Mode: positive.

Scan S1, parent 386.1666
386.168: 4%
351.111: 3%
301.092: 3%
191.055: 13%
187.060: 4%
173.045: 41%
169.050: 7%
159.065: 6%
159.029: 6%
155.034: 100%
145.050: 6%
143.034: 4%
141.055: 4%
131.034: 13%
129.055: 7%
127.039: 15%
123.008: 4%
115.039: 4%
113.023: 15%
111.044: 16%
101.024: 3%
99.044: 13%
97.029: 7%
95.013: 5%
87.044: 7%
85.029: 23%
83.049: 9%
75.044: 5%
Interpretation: Fragments with one fitting formula: 173.045 C7H9O5+, 169.050 C8H9O4+, 159.065 C7H11O4+, 159.029 C6H7O5+, 155.034 C7H7O4+, 145.050 C6H9O4+, 131.034 C5H7O4+, 129.055 C6H9O3+, 127.039 C6H7O3+, 113.023 C5H5O3+, 111.044 C6H7O2+, 99.044 C5H7O2+, 97.029 C5H5O2+, 87.044 C4H7O2+, 85.029 C4H5O2+, 83.049 C5H7O+, 75.044 C3H7O2+. Formula: undetermined. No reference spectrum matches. RT = 1.4 min

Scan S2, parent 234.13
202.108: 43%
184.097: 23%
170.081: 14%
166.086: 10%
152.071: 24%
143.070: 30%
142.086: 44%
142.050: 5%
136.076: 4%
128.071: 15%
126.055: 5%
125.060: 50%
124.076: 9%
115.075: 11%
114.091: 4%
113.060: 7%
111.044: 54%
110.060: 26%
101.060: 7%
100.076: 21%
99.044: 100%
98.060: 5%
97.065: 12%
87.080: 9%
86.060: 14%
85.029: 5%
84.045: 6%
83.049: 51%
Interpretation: Formula: undetermined. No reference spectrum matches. RT = 1.4 min

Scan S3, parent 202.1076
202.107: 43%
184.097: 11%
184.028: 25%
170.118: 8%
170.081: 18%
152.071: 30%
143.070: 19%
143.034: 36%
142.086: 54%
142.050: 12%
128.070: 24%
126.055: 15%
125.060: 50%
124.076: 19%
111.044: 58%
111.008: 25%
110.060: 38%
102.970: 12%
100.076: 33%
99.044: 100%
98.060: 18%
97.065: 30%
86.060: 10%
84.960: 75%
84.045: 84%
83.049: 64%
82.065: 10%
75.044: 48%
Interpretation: Fragments with one fitting formula: 170.118 C9H16NO2+, 170.081 C8H12NO3+, 143.070 C7H11O3+, 143.034 C6H7O4+, 142.086 C7H12NO2+, 142.050 C6H8NO3+, 128.070 C6H10NO2+, 126.055 C6H8NO2+, 125.060 C7H9O2+, 124.076 C7H10NO+, 111.044 C6H7O2+, 110.060 C6H8NO+, 100.076 C5H10NO+, 99.044 C5H7O2+, 98.060 C5H8NO+, 97.065 C6H9O+, 86.060 C4H8NO+, 84.045 C4H6NO+, 83.049 C5H7O+, 82.065 C5H8N+, 75.044 C3H7O2+. Possible markers: 84.045 (glutamate or glutamine fragment). Formula: undetermined. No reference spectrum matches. RT = 1.4 min

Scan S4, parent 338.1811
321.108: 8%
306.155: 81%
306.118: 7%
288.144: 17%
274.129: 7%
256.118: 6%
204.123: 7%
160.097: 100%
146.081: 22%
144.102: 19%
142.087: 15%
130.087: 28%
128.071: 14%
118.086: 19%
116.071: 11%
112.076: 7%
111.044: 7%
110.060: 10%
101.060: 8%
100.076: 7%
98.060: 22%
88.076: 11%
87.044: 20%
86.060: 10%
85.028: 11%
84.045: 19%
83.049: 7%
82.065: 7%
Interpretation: Fragments with one fitting formula: 160.097 C7H14NO3+, 146.081 C6H12NO3+, 144.102 C7H14NO2+, 142.087 C7H12NO2+, 130.087 C6H12NO2+, 128.071 C6H10NO2+, 118.086 C5H12NO2+, 116.071 C5H10NO2+, 112.076 C6H10NO+, 111.044 C6H7O2+, 110.060 C6H8NO+, 101.060 C5H9O2+, 100.076 C5H10NO+, 98.060 C5H8NO+, 88.076 C4H10NO+, 87.044 C4H7O2+, 86.060 C4H8NO+, 85.028 C4H5O2+, 84.045 C4H6NO+, 83.049 C5H7O+, 82.065 C5H8N+. Possible markers: 84.045 (glutamate or glutamine fragment). Formula: undetermined. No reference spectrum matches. RT = 1.5 min

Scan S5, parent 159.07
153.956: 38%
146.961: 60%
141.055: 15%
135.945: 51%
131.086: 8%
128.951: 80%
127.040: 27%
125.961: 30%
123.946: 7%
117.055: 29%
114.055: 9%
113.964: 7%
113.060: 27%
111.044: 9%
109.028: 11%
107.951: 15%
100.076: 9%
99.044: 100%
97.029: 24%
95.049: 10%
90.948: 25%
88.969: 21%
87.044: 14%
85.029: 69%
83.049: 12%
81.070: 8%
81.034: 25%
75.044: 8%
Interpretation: Likely inorganic or metal-containing ion. A better scan would help confirm this. RT = 1.5 min

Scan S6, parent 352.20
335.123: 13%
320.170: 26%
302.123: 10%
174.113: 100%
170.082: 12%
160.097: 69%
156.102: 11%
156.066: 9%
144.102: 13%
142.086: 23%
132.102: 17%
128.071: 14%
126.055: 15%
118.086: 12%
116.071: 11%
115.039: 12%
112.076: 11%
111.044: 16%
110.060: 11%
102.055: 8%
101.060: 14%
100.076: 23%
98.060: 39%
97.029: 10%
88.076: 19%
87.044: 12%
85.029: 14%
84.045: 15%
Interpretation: Fragments with one fitting formula: 174.113 C8H16NO3+, 160.097 C7H14NO3+, 156.102 C8H14NO2+, 144.102 C7H14NO2+, 142.086 C7H12NO2+, 132.102 C6H14NO2+, 128.071 C6H10NO2+, 126.055 C6H8NO2+, 118.086 C5H12NO2+, 116.071 C5H10NO2+, 115.039 C5H7O3+, 112.076 C6H10NO+, 111.044 C6H7O2+, 110.060 C6H8NO+, 102.055 C4H8NO2+, 101.060 C5H9O2+, 100.076 C5H10NO+, 98.060 C5H8NO+, 97.029 C5H5O2+, 88.076 C4H10NO+, 87.044 C4H7O2+, 85.029 C4H5O2+, 84.045 C4H6NO+. Formula: undetermined. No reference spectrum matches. RT = 1.5 min

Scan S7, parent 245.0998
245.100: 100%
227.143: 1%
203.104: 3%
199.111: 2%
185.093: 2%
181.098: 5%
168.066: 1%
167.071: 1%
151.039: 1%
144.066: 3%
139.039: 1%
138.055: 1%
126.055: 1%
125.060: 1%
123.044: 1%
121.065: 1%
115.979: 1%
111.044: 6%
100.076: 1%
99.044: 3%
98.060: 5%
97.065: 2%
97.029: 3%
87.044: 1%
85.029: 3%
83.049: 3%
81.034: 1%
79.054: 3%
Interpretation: Fragments with one fitting formula: 168.066 C8H10NO3+, 138.055 C7H8NO2+, 121.065 C8H9O+, 100.076 C5H10NO+, 98.060 C5H8NO+, 87.044 C4H7O2+, 83.049 C5H7O+, 81.034 C5H5O+, 79.054 C6H7+. Formula: undetermined. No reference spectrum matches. RT = 1.5 min

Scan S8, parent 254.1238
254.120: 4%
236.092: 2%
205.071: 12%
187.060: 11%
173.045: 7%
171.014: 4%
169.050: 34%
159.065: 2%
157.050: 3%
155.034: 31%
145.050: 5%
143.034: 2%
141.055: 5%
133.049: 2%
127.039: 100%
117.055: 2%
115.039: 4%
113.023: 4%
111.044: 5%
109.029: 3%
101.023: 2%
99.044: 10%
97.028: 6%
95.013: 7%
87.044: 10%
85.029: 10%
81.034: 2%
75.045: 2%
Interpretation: Fragments with one fitting formula: 87.044 C4H7O2+. Formula: undetermined. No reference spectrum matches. RT = 1.5 min

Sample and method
Source given for the study: environmental samples
Acquired on: Q Exactive
Study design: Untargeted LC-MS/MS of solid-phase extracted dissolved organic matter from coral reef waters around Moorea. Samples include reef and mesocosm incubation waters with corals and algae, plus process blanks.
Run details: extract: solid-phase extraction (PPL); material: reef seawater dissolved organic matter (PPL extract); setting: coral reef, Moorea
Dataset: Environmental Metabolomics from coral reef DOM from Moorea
